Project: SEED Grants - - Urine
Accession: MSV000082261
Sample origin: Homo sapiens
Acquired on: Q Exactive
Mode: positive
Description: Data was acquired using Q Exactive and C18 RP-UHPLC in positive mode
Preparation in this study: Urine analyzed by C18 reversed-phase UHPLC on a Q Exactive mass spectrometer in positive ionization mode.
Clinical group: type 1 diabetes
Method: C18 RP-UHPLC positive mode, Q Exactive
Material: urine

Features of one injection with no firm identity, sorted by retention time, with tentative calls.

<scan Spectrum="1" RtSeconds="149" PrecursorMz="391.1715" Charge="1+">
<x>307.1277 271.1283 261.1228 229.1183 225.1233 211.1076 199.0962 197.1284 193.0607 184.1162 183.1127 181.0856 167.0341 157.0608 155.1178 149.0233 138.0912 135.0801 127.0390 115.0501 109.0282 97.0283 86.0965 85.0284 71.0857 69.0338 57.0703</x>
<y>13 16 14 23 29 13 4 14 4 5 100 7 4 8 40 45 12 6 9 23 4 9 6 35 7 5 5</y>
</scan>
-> Neutral losses: C6H10O5 to 229.1183, C6H12O6 to 211.1076. By mass alone: 157.0608 C6H9N2O3+, 155.1178 C8H15N2O+, 138.0912 C8H12NO+, 127.0390 C6H7O3+, 115.0501 C4H7N2O2+, 97.0283 C5H5O2+, 86.0965 C5H12N+, 85.0284 C4H5O2+, 71.0857 C5H11+, 57.0703 C4H9+. Formula candidates: C16H27N2O9+ (score 0.31, explains 100%).

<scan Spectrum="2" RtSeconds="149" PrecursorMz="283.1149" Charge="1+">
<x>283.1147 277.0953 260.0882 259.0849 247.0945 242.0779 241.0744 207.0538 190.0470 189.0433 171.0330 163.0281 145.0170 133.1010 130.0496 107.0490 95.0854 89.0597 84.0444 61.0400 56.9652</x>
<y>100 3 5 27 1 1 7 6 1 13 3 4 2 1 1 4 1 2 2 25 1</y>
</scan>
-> Best ion formula, uncertain: C12H20NaO6+. Another ion of the same compound would help confirm this.

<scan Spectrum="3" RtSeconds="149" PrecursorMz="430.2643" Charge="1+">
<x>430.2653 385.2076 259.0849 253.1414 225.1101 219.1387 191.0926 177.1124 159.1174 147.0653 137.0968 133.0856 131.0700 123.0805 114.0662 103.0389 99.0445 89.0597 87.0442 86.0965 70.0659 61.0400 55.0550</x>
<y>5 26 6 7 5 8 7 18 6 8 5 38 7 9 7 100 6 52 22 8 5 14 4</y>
<annotation>"C18H40NO10+ precursor" "C16H33O10+ loss of C2H7N" "" "" "" "C14H19O2+" "" "C8H17O4+" "C12H15+" "C6H11O4+" "C9H13O+" "C6H13O3+" "C6H11O3+" "C8H11O+" "" "C4H7O3+" "C5H7O2+" "C4H9O2+" "C4H7O2+" "" "" "" ""</annotation>
</scan>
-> C18H40NO10+; most likely C18H36O10 as [M+NH4]+. No structure assigned.
Possible structures for C18H36O10 [M+NH4]+ (probability): CCOC(=O)COCCOCCOCCOCCOCCOCCOCCO: 0.35; COC(=O)CCOCCOCCOCCOCCOCCOCCOCCO: 0.13; other: 0.52

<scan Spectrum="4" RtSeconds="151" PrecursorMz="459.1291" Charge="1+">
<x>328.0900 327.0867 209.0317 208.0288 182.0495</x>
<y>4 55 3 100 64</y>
<annotation>"" "C11H15N6O4S+ loss of C5H8O4" "" "C7H6N5OS+" "C6H8N5S+"</annotation>
</scan>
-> [M+H]+ of C16H22N6O8S, probably CSc1nc(NC(=O)NC(C(=O)O)C(C)O)c2ncn(C3OC(CO)C(O)C3O)c2n1. Class: Purine nucleosides.
Possible structures for C16H22N6O8S [M+H]+ (probability): CSc1nc(NC(=O)NC(C(=O)O)C(C)O)c2ncn(C3OC(CO)C(O)C3O)c2n1: 0.74; other: 0.26

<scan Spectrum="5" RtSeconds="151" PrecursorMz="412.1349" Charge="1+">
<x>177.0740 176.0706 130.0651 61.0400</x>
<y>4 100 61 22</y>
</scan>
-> Formula candidates: C17H22N3O9+ (score 0.89, explains 100%). The first would be C17H21N3O9 as [M+H]+. Under C17H22N3O9+: main product ions: 176.0706 C10H10NO2+, 130.0651 C9H8N+.

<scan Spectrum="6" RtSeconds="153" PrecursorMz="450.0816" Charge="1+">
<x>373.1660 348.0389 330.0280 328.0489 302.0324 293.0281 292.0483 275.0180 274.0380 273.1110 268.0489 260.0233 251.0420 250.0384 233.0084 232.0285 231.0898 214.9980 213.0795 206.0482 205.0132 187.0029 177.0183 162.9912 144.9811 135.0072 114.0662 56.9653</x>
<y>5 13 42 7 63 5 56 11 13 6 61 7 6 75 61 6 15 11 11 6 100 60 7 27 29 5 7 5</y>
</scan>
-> By mass alone: 114.0662 C4H8N3O+. Formula candidates: C15H22N3O9P2+ (score 0.16, explains 100%).

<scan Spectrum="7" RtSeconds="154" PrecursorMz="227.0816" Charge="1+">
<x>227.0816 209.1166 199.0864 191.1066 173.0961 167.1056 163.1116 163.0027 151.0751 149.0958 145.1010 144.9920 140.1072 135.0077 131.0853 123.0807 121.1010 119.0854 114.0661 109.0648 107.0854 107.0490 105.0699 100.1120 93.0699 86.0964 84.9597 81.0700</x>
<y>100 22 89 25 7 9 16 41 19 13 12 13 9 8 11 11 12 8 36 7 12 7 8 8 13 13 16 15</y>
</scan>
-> Best ion formula, uncertain: C13H11N2O2+. This scan alone may not settle the call.

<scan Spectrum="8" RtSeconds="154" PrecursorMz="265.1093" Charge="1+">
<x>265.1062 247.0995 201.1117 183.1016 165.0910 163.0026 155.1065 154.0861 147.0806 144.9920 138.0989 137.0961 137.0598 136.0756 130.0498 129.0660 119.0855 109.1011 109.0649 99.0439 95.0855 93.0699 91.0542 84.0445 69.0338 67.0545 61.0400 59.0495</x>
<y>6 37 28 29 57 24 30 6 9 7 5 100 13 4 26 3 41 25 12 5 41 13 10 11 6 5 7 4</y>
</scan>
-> Neutral losses: H2O to 247.0995. Formula candidates: C14H18ClN2O+ (score 0.54, explains 67%). The first would be C14H17ClN2O as [M+H]+. Under C14H18ClN2O+: fragments: 247.0995 C14H16ClN2+, 147.0806 C10H11O+, 137.0961 C9H13O+, 119.0855 C9H11+, 109.1011 C8H13+, 109.0649 C7H9O+, 95.0855 C7H11+, 93.0699 C7H9+, 91.0542 C7H7+, 84.0445 C4H6NO+, 69.0338 C4H5O+, 67.0545 C5H7+.

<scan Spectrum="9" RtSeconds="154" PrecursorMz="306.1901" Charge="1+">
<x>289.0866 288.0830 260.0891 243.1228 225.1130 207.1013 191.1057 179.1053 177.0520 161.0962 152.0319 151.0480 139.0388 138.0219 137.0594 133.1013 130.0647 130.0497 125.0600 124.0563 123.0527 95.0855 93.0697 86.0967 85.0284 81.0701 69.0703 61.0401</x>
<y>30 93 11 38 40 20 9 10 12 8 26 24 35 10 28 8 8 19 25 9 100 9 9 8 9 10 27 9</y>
<annotation>"" "" "" "C12H19O5+ loss of C2H9NO" "C12H17O4+ loss of C2H11NO2" "C12H15O3+ loss of C2H13NO3" "C12H15O2+ loss of C2H13NO4" "" "" "C11H13O+ loss of C3H15NO5" "" "" "C7H7O3+ loss of C7H21NO3" "" "C8H9O2+ loss of C6H19NO4" "C10H13+ loss of C4H15NO6" "C9H8N+ loss of C5H20O6" "C5H8NO3+ loss of C9H20O3" "" "" "" "C7H11+" "C7H9+" "C5H12N+" "C4H5O2+" "C6H9+" "C5H9+" ""</annotation>
</scan>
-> Best ion formula, uncertain: C14H28NO6+. Another ion of the same compound would help confirm this.

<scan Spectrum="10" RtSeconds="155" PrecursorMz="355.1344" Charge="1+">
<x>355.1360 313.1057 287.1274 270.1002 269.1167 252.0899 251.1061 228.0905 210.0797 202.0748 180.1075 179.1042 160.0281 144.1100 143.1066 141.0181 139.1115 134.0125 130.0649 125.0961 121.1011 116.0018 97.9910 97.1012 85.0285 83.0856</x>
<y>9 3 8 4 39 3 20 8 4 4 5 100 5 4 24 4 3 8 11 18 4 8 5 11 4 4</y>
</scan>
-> By mass alone: 143.1066 C8H15O2+, 130.0649 C9H8N+, 125.0961 C8H13O+, 97.1012 C7H13+.

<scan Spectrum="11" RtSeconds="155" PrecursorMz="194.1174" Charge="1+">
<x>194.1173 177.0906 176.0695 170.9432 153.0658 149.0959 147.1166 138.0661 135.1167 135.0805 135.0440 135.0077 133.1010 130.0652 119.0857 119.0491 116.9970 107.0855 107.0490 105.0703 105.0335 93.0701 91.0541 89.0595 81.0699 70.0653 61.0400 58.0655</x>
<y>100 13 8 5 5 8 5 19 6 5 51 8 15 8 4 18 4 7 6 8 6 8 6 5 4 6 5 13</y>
<annotation>"C11H16NO2+ precursor" "C11H13O2+ loss of NH3" "" "" "" "C10H13O+ loss of CH3NO" "" "" "C10H15+ loss of CHNO2" "C9H11O+ loss of C2H5NO" "C8H7O2+ loss of C3H9N" "" "C10H13+ loss of CH3NO2" "C9H8N+ loss of C2H8O2" "C9H11+ loss of C2H5NO2" "C8H7O+ loss of C3H9NO" "" "C8H11+ loss of C3H5NO2" "C7H7O+ loss of C4H9NO" "C8H9+ loss of C3H7NO2" "C7H5O+ loss of C4H11NO" "C7H9+ loss of C4H7NO2" "C7H7+ loss of C4H9NO2" "" "C6H9+ loss of C5H7NO2" "C4H8N+ loss of C7H8O2" "" "C3H8N+ loss of C8H8O2"</annotation>
</scan>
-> C11H16NO2+; most likely C11H15NO2 as [M+H]+. No structure assigned.

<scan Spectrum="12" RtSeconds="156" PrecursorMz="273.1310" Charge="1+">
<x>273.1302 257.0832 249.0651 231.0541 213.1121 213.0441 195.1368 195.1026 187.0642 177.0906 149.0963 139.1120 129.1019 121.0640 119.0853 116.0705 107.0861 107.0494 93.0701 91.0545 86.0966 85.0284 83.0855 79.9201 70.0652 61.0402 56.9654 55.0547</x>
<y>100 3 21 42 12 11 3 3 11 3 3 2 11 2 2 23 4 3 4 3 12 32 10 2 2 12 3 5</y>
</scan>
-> By mass alone: 149.0963 C10H13O+, 119.0853 C9H11+, 116.0705 C5H10NO2+, 107.0861 C8H11+, 107.0494 C7H7O+, 93.0701 C7H9+, 91.0545 C7H7+, 86.0966 C5H12N+, 83.0855 C6H11+, 70.0652 C4H8N+, 55.0547 C4H7+.

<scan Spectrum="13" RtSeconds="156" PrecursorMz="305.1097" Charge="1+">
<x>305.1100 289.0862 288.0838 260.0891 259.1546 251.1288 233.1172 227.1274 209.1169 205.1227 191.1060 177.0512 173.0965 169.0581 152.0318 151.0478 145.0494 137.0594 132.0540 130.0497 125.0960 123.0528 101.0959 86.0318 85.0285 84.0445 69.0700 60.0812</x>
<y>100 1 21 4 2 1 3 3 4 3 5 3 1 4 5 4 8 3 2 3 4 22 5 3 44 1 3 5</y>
<annotation>"C13H18N2NaO5+ precursor" "" "C13H15NNaO5+ loss of NH3" "C12H15NNaO4+ loss of CH3NO" "" "" "" "" "C12H17O3+ loss of CHN2NaO2" "" "C12H15O2+ loss of CH3N2NaO3" "" "" "C5H10N2NaO3+ loss of C8H8O2" "C5H7NNaO3+ loss of C8H11NO2" "C5H8N2NaO2+ loss of C8H10O3" "C6H9O4+ loss of C7H9N2NaO" "C8H9O2+ loss of C5H9N2NaO3" "" "C5H8NO3+ loss of C8H10NNaO2" "C8H13O+ loss of C5H5N2NaO4" "C4H8N2NaO+ loss of C9H10O4" "C6H13O+" "" "C4H5O2+" "" "C5H9+" "C3H10N+"</annotation>
</scan>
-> C13H18N2NaO5+; most likely C13H18N2O5 as [M+Na]+. No structure assigned. Class: Carboxylic acids and derivatives.

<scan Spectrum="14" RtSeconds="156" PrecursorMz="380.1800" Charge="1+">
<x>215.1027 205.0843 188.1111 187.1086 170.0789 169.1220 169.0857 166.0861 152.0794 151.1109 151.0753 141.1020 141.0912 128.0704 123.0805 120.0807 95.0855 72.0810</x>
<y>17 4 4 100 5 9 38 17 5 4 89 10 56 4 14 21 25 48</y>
<annotation>"C9H15N2O4+ loss of C9H11NO2" "" "" "C8H15N2O3+ loss of C10H11NO3" "" "C10H17O2+" "C9H13O3+" "C9H12NO2+" "" "" "C9H11O2+" "C7H13N2O+" "C8H13O2+" "C6H10NO2+" "C8H11O+" "C8H10N+" "C7H11+" "C4H10N+"</annotation>
</scan>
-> [M+H]+ of C18H25N3O6; a weak lead is Asp-Val-Phe, CC(C)C(NC(=O)C(N)CC(=O)O)C(=O)NC(Cc1ccccc1)C(=O)O or something close to it.
Possible structures for C18H25N3O6 [M+H]+ (probability): Asp-Val-Phe, CC(C)C(NC(=O)C(N)CC(=O)O)C(=O)NC(Cc1ccccc1)C(=O)O: 0.29; other: 0.71

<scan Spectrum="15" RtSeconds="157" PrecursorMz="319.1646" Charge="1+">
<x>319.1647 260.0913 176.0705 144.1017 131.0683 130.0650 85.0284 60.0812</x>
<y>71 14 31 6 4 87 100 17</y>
<annotation>"C17H23N2O4+ precursor" "C14H14NO4+ loss of C3H9N" "C10H10NO2+ loss of C7H13NO2" "C7H14NO2+ loss of C10H9NO2" "" "C9H8N+ indolylmethyl (quinolinium)" "C4H5O2+ acylcarnitine marker" "C3H10N+ protonated trimethylamine"</annotation>
</scan>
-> [M+H]+ of C17H22N2O4, probably C[N+](C)(C)CC(CC(=O)[O-])OC(=O)Cc1c[nH]c2ccccc12.
Possible structures for C17H22N2O4 [M+H]+ (probability): C[N+](C)(C)CC(CC(=O)[O-])OC(=O)Cc1c[nH]c2ccccc12: 0.72; other: 0.28

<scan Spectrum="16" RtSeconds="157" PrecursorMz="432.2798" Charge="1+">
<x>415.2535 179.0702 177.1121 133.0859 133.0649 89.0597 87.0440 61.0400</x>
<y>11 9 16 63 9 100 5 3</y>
<annotation>"C18H39O10+ loss of NH3" "C10H11O3+" "C8H17O4+" "C6H13O3+" "C9H9O+" "C4H9O2+" "C4H7O2+" ""</annotation>
</scan>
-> [M+NH4]+ of C18H38O10, probably Nonaethylene glycol, OCCOCCOCCOCCOCCOCCOCCOCCOCCO. Class: Organooxygen compounds.
Possible structures for C18H38O10 [M+NH4]+ (probability): Nonaethylene glycol, OCCOCCOCCOCCOCCOCCOCCOCCOCCO: 0.87; other: 0.13

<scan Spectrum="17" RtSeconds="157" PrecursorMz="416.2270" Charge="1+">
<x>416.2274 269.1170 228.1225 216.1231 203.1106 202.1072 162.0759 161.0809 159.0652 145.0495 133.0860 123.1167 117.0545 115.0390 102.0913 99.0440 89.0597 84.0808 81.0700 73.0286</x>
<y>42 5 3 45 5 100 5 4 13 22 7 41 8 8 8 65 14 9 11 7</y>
<annotation>"C20H34NO8+ precursor" "C17H17O3+ loss of C3H17NO5" "" "C10H18NO4+" "" "C9H16NO4+" "C6H12NO4+" "" "C7H11O4+" "C6H9O4+" "C6H13O3+" "C9H15+" "C5H9O3+" "C5H7O3+" "C5H12NO+" "C5H7O2+" "C4H9O2+" "C5H10N+" "C6H9+" "C3H5O2+"</annotation>
</scan>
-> Best ion formula, uncertain: C20H34NO8+.

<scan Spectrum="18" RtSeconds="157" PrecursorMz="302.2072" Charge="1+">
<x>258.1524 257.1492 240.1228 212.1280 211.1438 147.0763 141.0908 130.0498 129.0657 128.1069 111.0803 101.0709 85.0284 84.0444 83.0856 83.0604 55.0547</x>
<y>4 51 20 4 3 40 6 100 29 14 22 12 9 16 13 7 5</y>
<annotation>"" "C12H21N2O4+ loss of C2H7N" "" "" "" "C5H11N2O3+ loss of C9H17NO" "C8H13O2+ loss of C6H15N3O2" "C5H8NO3+ loss of C9H20N2O" "C5H9N2O2+ loss of C9H19NO2" "C7H14NO+ loss of C7H14N2O3" "C7H11O+ loss of C7H17N3O3" "C4H9N2O+" "C4H5O2+" "C4H6NO+" "C6H11+" "C4H7N2+" "C4H7+"</annotation>
</scan>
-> Best ion formula, uncertain: C14H28N3O4+. This scan alone may not settle the call.
Possible structures for C14H27N3O4 [M+H]+ (probability): Ala-Val-Ile, CCC(C)C(NC(=O)C(NC(=O)C(C)N)C(C)C)C(=O)O: 0.11; Ala-Val-Leu, CC(C)CC(NC(=O)C(NC(=O)C(C)N)C(C)C)C(=O)O: 0.08; other: 0.81

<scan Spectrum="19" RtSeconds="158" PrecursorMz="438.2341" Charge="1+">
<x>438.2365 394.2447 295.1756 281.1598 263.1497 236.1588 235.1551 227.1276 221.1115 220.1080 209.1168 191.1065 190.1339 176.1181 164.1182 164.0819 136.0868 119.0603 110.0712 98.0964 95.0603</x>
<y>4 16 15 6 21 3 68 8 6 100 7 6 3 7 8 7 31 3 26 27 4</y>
<annotation>"C20H32N5O6+ precursor" "C19H32N5O4+ loss of CO2" "C14H23N4O3+ loss of C6H9NO3" "C13H21N4O3+ loss of C7H11NO3" "" "" "C12H19N4O+" "C12H19O4+" "" "C11H14N3O2+" "C12H17O3+" "C12H15O2+" "" "C10H14N3+" "C9H14N3+" "C8H10N3O+" "C7H10N3+" "" "C5H8N3+" "C6H12N+" ""</annotation>
</scan>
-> Best ion formula, uncertain: C20H32N5O6+. Another ion of the same compound would help confirm this.
